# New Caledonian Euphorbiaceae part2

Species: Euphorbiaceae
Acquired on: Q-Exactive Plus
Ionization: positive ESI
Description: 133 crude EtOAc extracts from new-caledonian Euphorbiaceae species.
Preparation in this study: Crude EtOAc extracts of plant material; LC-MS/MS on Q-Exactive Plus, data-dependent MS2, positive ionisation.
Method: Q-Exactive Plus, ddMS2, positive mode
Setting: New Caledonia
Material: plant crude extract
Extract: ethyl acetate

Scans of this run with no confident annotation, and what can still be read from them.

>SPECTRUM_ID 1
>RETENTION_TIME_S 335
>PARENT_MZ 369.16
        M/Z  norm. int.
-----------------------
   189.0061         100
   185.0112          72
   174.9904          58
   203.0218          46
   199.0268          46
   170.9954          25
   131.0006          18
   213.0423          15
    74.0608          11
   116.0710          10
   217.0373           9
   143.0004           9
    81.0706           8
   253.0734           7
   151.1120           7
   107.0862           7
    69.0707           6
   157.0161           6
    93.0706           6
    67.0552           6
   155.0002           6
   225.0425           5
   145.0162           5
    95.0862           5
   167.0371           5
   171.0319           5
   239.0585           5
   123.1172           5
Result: Fragments with one fitting formula: 151.1120 C10H15O+, 116.0710 C5H10NO2+, 107.0862 C8H11+, 95.0862 C7H11+, 93.0706 C7H9+, 81.0706 C6H9+, 74.0608 C3H8NO+. No confident formula. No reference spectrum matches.

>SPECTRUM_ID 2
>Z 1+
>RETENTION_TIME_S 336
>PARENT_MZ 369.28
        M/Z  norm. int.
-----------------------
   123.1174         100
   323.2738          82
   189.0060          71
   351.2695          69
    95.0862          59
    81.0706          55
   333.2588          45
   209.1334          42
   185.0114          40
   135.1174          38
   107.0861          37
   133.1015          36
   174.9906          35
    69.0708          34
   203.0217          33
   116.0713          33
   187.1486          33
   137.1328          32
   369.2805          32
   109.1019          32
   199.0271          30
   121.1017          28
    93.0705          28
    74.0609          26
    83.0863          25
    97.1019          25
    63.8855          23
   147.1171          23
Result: Fragments with one fitting formula: 147.1171 C11H15+, 137.1328 C10H17+, 123.1174 C9H15+, 116.0713 C5H10NO2+, 109.1019 C8H13+, 107.0861 C8H11+, 97.1019 C7H13+, 95.0862 C7H11+, 93.0705 C7H9+, 83.0863 C6H11+, 81.0706 C6H9+, 74.0609 C3H8NO+. No confident formula. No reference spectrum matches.

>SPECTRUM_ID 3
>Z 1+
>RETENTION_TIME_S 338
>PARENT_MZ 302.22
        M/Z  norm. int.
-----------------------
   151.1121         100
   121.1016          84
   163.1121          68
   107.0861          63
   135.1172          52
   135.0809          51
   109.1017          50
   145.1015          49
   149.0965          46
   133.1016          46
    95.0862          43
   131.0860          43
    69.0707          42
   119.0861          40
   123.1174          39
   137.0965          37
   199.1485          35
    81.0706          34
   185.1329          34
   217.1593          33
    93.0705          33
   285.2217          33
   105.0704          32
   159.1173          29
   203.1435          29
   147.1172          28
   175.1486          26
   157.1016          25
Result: Best ion formula, uncertain: C20H29O2+. The selected precursor is its M+1 isotope peak. Confidence 0.83.

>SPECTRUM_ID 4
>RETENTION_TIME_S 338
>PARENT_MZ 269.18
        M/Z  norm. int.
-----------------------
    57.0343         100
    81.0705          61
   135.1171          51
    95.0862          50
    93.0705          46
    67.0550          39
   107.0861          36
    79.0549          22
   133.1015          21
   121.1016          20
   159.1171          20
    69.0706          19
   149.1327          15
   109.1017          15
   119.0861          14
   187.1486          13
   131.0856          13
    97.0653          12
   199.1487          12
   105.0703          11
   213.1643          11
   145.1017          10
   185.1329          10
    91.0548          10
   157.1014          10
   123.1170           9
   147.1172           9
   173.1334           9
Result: Fragments with one fitting formula: 149.1327 C11H17+, 147.1172 C11H15+, 123.1170 C9H15+, 119.0861 C9H11+, 109.1017 C8H13+, 107.0861 C8H11+, 105.0703 C8H9+, 95.0862 C7H11+, 93.0705 C7H9+, 91.0548 C7H7+, 81.0705 C6H9+, 79.0549 C6H7+, 69.0706 C5H9+, 67.0550 C5H7+. No confident formula. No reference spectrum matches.

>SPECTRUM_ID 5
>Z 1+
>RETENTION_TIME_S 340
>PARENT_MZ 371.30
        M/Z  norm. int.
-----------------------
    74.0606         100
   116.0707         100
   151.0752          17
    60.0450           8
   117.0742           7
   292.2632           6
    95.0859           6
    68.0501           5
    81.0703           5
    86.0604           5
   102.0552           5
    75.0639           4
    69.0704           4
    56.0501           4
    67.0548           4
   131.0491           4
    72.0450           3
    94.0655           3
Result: Best ion formula, uncertain: C21H40NO4+. The selected precursor is its M+1 isotope peak. Confidence 0.51.

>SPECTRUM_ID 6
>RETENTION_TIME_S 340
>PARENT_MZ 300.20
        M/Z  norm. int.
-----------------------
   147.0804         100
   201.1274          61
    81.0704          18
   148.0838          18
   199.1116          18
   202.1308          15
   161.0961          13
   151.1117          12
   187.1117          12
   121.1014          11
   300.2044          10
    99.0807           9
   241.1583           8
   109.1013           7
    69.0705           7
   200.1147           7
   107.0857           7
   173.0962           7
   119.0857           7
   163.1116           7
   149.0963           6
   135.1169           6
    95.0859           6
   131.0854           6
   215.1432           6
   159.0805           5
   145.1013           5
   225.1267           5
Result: Fragments with one fitting formula: 109.1013 C8H13+, 107.0857 C8H11+, 99.0807 C6H11O+, 95.0859 C7H11+, 81.0704 C6H9+, 69.0705 C5H9+. No confident formula. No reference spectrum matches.

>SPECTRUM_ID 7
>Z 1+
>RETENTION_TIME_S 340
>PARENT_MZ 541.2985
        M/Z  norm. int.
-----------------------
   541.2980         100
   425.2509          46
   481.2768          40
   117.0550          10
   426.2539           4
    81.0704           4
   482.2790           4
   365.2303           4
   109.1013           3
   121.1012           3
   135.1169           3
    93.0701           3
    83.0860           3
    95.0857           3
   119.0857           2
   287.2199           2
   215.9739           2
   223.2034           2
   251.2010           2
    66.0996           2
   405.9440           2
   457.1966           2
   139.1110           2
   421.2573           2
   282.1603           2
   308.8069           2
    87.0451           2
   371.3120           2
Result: Fragments with one fitting formula: 119.0857 C9H11+, 117.0550 C5H9O3+, 109.1013 C8H13+, 95.0857 C7H11+, 93.0701 C7H9+, 83.0860 C6H11+, 81.0704 C6H9+. No confident formula. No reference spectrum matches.

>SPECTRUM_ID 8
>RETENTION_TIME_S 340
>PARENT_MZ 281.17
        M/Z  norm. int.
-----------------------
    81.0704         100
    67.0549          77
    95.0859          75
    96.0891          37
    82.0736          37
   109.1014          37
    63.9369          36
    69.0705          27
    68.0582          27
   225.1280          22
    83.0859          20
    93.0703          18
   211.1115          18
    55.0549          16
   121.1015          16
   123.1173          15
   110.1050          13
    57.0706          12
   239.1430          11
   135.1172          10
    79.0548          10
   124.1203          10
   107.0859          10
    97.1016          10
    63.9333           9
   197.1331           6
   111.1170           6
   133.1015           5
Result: Fragments with one fitting formula: 123.1173 C9H15+, 111.1170 C8H15+, 109.1014 C8H13+, 107.0859 C8H11+, 97.1016 C7H13+, 95.0859 C7H11+, 93.0703 C7H9+, 83.0859 C6H11+, 81.0704 C6H9+, 79.0548 C6H7+, 69.0705 C5H9+, 67.0549 C5H7+, 57.0706 C4H9+, 55.0549 C4H7+. No confident formula. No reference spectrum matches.

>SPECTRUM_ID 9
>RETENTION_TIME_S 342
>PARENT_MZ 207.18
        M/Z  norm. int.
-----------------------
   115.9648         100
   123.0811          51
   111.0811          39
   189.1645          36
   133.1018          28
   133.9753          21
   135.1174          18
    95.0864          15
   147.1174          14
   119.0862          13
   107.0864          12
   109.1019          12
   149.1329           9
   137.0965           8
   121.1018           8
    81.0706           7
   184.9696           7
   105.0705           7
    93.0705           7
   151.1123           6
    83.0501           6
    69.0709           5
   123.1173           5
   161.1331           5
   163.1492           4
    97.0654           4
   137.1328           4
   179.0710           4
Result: No confident formula. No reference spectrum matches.

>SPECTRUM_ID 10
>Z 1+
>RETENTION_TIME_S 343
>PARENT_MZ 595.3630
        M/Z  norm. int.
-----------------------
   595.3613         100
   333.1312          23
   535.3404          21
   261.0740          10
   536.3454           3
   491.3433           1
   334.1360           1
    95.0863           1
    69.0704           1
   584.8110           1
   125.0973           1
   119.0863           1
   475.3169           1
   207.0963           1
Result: Fragments with one fitting formula: 95.0863 C7H11+, 69.0704 C5H9+. No confident formula. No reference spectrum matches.

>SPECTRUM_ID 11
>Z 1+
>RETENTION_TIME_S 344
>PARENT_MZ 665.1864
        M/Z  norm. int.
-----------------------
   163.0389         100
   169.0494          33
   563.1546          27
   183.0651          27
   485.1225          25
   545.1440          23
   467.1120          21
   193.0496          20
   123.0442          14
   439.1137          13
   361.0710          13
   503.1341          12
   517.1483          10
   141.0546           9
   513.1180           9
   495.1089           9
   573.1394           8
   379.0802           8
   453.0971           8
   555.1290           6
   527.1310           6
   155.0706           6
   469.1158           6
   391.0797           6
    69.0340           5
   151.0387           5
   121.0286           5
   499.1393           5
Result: Fragments with one fitting formula: 155.0706 C8H11O3+, 123.0442 C7H7O2+, 69.0340 C4H5O+. No confident formula. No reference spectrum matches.

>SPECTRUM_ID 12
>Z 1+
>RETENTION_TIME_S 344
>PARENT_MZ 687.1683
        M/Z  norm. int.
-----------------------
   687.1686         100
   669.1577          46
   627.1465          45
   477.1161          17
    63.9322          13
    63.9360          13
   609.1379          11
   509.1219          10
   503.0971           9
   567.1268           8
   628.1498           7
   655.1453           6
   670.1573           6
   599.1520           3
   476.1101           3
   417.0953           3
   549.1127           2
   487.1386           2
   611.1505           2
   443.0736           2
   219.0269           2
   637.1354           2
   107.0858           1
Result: No confident formula. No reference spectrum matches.

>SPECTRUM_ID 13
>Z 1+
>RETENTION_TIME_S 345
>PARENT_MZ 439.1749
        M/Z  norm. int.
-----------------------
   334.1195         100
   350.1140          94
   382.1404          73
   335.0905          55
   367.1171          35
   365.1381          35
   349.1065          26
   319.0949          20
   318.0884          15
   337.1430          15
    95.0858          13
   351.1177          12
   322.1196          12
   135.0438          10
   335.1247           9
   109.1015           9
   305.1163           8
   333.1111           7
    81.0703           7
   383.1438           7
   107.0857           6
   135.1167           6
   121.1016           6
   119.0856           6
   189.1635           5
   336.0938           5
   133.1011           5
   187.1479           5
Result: Fragments with one fitting formula: 119.0856 C9H11+, 109.1015 C8H13+, 107.0857 C8H11+, 95.0858 C7H11+, 81.0703 C6H9+. No confident formula. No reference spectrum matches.

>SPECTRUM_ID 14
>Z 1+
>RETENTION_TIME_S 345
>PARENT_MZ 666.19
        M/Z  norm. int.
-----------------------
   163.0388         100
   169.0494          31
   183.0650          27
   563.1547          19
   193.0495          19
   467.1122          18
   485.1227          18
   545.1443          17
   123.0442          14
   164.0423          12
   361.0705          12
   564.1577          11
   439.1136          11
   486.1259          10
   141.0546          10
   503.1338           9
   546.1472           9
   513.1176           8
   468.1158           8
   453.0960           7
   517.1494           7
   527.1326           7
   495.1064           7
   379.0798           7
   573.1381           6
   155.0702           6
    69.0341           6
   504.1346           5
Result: Fragments with one fitting formula: 123.0442 C7H7O2+, 69.0341 C4H5O+. No confident formula. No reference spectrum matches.

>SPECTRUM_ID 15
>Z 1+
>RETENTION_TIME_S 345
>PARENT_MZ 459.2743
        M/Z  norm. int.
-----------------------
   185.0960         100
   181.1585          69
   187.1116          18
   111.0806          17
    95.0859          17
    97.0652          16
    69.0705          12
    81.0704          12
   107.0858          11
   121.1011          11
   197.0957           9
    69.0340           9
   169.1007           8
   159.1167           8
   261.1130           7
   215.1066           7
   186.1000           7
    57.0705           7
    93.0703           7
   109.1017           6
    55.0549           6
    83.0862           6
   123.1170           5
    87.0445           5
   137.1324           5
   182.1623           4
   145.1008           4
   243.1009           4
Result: Fragments with one fitting formula: 159.1167 C12H15+, 123.1170 C9H15+, 111.0806 C7H11O+, 109.1017 C8H13+, 107.0858 C8H11+, 97.0652 C6H9O+, 95.0859 C7H11+, 93.0703 C7H9+, 83.0862 C6H11+, 81.0704 C6H9+, 69.0705 C5H9+, 69.0340 C4H5O+, 57.0705 C4H9+, 55.0549 C4H7+. No confident formula. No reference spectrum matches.

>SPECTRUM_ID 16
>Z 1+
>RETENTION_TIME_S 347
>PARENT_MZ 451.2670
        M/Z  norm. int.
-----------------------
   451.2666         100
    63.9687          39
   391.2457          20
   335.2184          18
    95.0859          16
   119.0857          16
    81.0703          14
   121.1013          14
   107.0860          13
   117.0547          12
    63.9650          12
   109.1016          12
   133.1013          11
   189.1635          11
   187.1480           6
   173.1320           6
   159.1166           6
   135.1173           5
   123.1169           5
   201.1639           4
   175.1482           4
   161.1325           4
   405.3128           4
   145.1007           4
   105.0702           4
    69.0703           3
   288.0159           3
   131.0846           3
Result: Fragments with one fitting formula: 161.1325 C12H17+, 159.1166 C12H15+, 123.1169 C9H15+, 119.0857 C9H11+, 117.0547 C5H9O3+, 109.1016 C8H13+, 107.0860 C8H11+, 105.0702 C8H9+, 95.0859 C7H11+, 81.0703 C6H9+, 69.0703 C5H9+. No confident formula. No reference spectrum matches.

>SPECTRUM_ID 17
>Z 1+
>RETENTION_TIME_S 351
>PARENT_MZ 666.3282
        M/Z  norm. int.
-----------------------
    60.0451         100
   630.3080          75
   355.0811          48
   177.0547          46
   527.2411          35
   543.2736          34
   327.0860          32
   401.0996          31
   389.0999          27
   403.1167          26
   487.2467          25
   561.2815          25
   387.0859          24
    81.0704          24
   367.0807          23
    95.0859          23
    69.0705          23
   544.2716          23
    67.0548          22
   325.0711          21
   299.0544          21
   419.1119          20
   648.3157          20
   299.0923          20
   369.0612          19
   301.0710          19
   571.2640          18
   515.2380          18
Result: Fragments with one fitting formula: 95.0859 C7H11+, 81.0704 C6H9+, 69.0705 C5H9+, 67.0548 C5H7+, 60.0451 C2H6NO+. No confident formula. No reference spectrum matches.

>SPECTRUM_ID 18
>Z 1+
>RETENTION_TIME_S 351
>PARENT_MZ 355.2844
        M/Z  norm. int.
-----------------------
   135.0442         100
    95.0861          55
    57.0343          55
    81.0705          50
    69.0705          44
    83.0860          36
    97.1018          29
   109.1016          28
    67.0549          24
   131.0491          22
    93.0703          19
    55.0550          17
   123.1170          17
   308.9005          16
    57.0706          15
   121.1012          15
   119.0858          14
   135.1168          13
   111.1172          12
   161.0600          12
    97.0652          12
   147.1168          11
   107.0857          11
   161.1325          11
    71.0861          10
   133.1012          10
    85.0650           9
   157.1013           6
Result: Fragments with one fitting formula: 147.1168 C11H15+, 123.1170 C9H15+, 119.0858 C9H11+, 111.1172 C8H15+, 109.1016 C8H13+, 107.0857 C8H11+, 97.1018 C7H13+, 97.0652 C6H9O+, 95.0861 C7H11+, 93.0703 C7H9+, 85.0650 C5H9O+, 83.0860 C6H11+, 81.0705 C6H9+, 71.0861 C5H11+, 69.0705 C5H9+, 67.0549 C5H7+, 57.0706 C4H9+, 57.0343 C3H5O+, 55.0550 C4H7+. No confident formula. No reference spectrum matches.

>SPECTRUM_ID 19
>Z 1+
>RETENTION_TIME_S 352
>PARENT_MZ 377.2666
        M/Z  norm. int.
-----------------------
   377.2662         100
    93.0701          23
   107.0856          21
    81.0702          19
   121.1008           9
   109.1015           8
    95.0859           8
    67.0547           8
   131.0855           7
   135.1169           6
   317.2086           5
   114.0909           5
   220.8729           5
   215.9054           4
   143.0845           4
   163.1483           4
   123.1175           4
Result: Fragments with one fitting formula: 163.1483 C12H19+, 131.0855 C10H11+, 123.1175 C9H15+, 109.1015 C8H13+, 107.0856 C8H11+, 95.0859 C7H11+, 93.0701 C7H9+, 81.0702 C6H9+, 67.0547 C5H7+. No confident formula. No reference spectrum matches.
